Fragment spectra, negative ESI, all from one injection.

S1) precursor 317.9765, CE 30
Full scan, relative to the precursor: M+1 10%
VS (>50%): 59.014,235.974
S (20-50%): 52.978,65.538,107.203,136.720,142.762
Probably not a sample metabolite as such: salt cluster ion, C6H11NO8PNaK-. This scan alone may not settle the call. Confidence 0.93. Eluted at 1415 s.

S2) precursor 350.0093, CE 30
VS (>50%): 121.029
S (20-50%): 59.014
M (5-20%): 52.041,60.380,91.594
The ion is C13H10N3O5P2-. This scan alone may not settle the call. Confidence 0.94. Eluted at 1415 s.
Peak formulas, by exact mass: 121.029: C7H5O2- | 59.014: C2H3O2-

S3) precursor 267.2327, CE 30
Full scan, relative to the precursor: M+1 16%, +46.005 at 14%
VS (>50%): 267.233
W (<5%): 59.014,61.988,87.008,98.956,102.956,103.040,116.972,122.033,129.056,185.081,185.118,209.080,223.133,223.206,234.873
Ion formula probably C17H31O2-. Eluted at 1415 s.

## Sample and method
Organism: Caenorhabditis elegans
Acquired on: Thermo Orbitrap ID-X Tribrid
Sample: time: day 1 adult; medium: NGM plates with OP50, 51 mM NaCl; material: whole worms (day 1 adults); method: negative mode lipidomics, C18; genotype: osm-8(dr170) ptr-23(dr180) double mutant; sample source: C.Elegans tissue
Dataset: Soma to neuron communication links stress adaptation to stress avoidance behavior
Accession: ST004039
